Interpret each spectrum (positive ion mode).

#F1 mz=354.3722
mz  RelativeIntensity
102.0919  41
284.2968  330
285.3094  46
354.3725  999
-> Ion formula C23H48NO+; adduct and structure open. This scan alone may not settle the call. tR 606 s.

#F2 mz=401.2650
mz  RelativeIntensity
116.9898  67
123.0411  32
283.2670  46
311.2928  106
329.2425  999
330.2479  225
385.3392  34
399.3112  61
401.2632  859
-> Tentative formulas, best first: C20H37N2O6+ (score 0.10, explains 35%). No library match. tR 580 s.

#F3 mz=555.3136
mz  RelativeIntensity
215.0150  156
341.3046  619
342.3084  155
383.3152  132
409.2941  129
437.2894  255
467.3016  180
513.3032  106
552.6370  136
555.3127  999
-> Mass differences fit C2H2O to 513.3032. No formula scored well. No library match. tR 532 s.

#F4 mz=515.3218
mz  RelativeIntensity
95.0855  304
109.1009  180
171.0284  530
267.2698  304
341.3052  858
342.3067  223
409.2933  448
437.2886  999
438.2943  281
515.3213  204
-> Tentative composition C27H47O9+. tR 534 s.
Peaks:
  515.3213: C27H47O9+ (precursor)
  437.2886: C25H41O6+
  409.2933: C24H41O5+
  341.3052: C21H41O3+
  171.0284: C7H7O5+
  109.1009: C8H13+
  95.0855: C7H11+

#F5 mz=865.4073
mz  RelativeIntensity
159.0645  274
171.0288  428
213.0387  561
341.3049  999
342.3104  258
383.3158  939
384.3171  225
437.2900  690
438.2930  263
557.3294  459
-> Tentative composition C40H65O20+. tR 527 s.
Peaks:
  557.3294: C29H49O10+
  437.2900: C25H41O6+
  383.3158: C23H43O4+
  341.3049: C21H41O3+
  213.0387: C9H9O6+
  171.0288: C7H7O5+
  159.0645: C7H11O4+

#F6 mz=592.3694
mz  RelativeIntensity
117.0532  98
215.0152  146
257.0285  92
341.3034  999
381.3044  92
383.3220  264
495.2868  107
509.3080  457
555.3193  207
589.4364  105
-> Ion formula C29H54NO11+; adduct and structure open. This ion alone may not settle the call. tR 552 s.

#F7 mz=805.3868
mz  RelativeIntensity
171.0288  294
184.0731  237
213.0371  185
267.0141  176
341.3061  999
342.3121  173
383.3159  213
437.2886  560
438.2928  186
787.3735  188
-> Mass differences fit H2O to 787.3735. By mass alone: 171.0288 C7H7O5+. No formula scored well. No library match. tR 526 s.

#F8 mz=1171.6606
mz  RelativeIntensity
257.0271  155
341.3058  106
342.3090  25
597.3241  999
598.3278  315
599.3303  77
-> Ion formula C58H100NaO22+; adduct and structure open. This ion alone may not settle the call. Much of the strong signal is not assigned to this ion. tR 548 s.

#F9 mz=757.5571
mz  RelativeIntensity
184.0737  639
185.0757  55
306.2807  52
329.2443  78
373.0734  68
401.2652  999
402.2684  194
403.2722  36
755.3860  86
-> Probably PC 34:3, C42H78NO8P, as [M+H]+. What was isolated is the M+1 isotope of that ion. tR 580 s.

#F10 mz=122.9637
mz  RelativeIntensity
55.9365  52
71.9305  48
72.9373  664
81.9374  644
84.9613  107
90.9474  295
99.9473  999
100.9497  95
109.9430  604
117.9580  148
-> Reads as inorganic or metal-containing ion. tR 806 s.

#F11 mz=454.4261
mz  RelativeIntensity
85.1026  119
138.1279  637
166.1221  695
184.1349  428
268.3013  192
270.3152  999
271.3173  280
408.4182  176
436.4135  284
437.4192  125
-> Mass differences fit H2O to 436.4135. Tentative formulas, best first: C28H56NO3+ (score 0.94, explains 45%). If right, neutral C28H55NO3, [M+H]+. Under C28H56NO3+: peaks explained: 436.4135 C28H54NO2+, 408.4182 C27H54NO+, 270.3152 C18H40N+, 166.1221 C10H16NO+, 138.1279 C9H16N+. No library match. tR 584 s.

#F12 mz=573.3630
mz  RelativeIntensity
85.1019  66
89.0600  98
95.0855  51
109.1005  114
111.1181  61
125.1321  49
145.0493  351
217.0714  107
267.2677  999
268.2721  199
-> Tentatively CC(C)CCCCCCCCCCCCCCC(=O)OC(C)C(=O)OC(C)C(=O)OC(C)C(=O)OC(C)C(=O)O or a related isomer (C30H52O10, [M+H]+). Likely class: Carboxylic acids and derivatives. tR 597 s.
Ranked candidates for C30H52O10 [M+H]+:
  CC(C)CCCCCCCCCCCCCCC(=O)OC(C)C(=O)OC(C)C(=O)OC(C)C(=O)OC(C)C(=O)O: 27%
  CCCCCCCCCCCCCCCCCC(=O)OC(C)C(=O)OC(C)C(=O)OC(C)C(=O)OC(C)C(=O)O: 19%
  other: 54%
Peaks:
  267.2677: C18H35O+
  145.0493: C6H9O4+
  125.1321: C9H17+
  109.1005: C8H13+
  95.0855: C7H11+
  89.0600: C4H9O2+
  85.1019: C6H13+

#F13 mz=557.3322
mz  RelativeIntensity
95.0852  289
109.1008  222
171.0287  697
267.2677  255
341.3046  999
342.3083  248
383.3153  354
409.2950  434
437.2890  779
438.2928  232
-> C29H49O10+; most likely C29H48O10 as [M+H]+. No structure assigned. tR 551 s.
Ranked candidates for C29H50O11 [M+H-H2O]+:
  CCCCCCCCCCCCCCCCCC(=O)OCC(O)COC(=O)C(OC(C)=O)C(OC(C)=O)C(=O)O: 8%
  CCCCCCCCCCCCCCCCCC(=O)OCC(CO)OC(=O)C(OC(C)=O)C(OC(C)=O)C(=O)O: 4%
  other: 88%
Peaks:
  437.2890: C25H41O6+
  409.2950: C24H41O5+
  383.3153: C23H43O4+
  341.3046: C21H41O3+
  267.2677: C18H35O+
  171.0287: C7H7O5+
  109.1008: C8H13+
  95.0852: C7H11+

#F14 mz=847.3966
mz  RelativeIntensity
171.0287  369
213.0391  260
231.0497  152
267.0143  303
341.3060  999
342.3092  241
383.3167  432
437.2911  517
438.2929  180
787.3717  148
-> Mass differences fit C2H4O2 to 787.3717. By mass alone: 171.0287 C7H7O5+. No formula scored well. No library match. tR 543 s.

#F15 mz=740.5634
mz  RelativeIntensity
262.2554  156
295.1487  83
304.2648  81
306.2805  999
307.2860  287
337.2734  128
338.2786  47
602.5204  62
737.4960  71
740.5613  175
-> Ion formula C40H79NNaO9+; adduct and structure open. This ion alone may not settle the call. tR 627 s.

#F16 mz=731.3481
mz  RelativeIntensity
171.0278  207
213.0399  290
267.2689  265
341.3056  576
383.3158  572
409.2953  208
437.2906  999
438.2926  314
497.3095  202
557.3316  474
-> Tentative composition C35H55O16+. tR 521 s.

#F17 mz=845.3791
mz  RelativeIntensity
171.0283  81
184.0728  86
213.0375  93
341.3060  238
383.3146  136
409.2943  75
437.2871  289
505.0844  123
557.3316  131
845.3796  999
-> By mass alone: 171.0283 C7H7O5+. No formula scored well. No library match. tR 526 s.

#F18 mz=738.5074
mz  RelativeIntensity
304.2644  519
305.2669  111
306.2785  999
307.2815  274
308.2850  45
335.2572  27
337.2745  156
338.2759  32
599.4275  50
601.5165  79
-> Tentatively CCC=CCC=CCC=CCCCCCCCC(=O)OCC(O)COP(=O)(O)OCCNC(=O)CCCCCCCC=CCC=CCCCCC or a related isomer (C41H72NO8P, [M+H]+). Likely class: Glycerophospholipids. tR 577 s.
Ranked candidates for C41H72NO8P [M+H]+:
  CCC=CCC=CCC=CCCCCCCCC(=O)OCC(O)COP(=O)(O)OCCNC(=O)CCCCCCCC=CCC=CCCCCC: 50%
  other: 50%
Peaks:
  601.5165: C39H69O4+
  306.2785: C20H36NO+

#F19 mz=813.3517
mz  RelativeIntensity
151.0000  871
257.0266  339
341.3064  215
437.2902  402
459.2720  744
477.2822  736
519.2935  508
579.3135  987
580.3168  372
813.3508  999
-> Tentatively CCCCCCCCCCCCCCCCCC(=O)OCC(COC(=O)C(OC(C)=O)C(OC(C)=O)C(=O)O)OC(=O)C(OC(C)=O)C(OC(C)=O)C(=O)O or a related isomer (C37H58O18, [M+Na]+). tR 534 s.
Ranked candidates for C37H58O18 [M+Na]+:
  CCCCCCCCCCCCCCCCCC(=O)OCC(COC(=O)C(OC(C)=O)C(OC(C)=O)C(=O)O)OC(=O)C(OC(C)=O)C(OC(C)=O)C(=O)O: 56%
  other: 44%
Peaks:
  813.3508: C37H58NaO18+ (precursor)
  437.2902: C25H41O6+
  257.0266: C8H10NaO8+
  151.0000: C5H4NaO4+

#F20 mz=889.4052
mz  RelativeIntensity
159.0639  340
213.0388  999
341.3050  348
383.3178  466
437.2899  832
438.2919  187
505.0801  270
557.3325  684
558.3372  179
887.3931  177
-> No formula scored well. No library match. tR 555 s.

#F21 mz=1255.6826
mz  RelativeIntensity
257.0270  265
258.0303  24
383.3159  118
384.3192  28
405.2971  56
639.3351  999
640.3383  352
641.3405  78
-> Tentative composition C62H104NaO24+. This ion alone may not settle the call. Much of the strong signal is not assigned to this ion. tR 569 s.

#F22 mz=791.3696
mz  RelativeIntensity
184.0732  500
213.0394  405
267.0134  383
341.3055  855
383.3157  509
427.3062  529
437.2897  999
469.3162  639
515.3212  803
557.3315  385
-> No formula scored well. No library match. tR 545 s.

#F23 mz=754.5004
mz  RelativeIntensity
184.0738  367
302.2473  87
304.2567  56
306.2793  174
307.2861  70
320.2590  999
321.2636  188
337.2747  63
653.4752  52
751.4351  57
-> Tentative composition C41H73NO9P+. tR 601 s.

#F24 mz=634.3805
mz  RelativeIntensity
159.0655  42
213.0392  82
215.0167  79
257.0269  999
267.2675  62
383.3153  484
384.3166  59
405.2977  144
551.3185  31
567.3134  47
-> C31H56NO12+; most likely C31H52O12 as [M+NH4]+. No structure assigned. tR 574 s.

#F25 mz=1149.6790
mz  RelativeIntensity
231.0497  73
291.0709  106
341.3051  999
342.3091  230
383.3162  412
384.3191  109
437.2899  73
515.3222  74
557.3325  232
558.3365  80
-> Tentative composition C58H101O22+. tR 548 s.
Ranked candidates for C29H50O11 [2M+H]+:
  CCCCCCCCCCCCCCCCCC(=O)OCC(CO)OC(=O)C(OC(C)=O)C(OC(C)=O)C(=O)O: 9%
  CCCCCCCCCCCCCCCCCC(=O)OCC(COC(=O)CC(O)(CC(=O)O)C(=O)O)OC(C)=O (in silico): 3%
  other: 88%
Peaks:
  515.3222: C27H47O9+
  437.2899: C25H41O6+
  341.3051: C21H41O3+
  291.0709: C11H15O9+
  231.0497: C9H11O7+

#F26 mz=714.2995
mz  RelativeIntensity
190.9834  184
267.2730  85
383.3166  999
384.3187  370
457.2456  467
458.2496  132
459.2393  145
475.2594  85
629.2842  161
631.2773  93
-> No formula scored well. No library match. tR 574 s.

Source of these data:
Source given for the study: food metagenome
Mass spectrometer: maXis
Study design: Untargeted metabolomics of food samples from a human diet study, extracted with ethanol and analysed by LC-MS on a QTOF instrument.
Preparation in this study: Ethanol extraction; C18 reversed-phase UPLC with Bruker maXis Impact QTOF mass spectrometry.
Extract: ethanol
Material: food
Method: C18 RP-UPLC, Bruker maXis Impact QTOF
Study: ONR - Human Diet - QTOF
MassIVE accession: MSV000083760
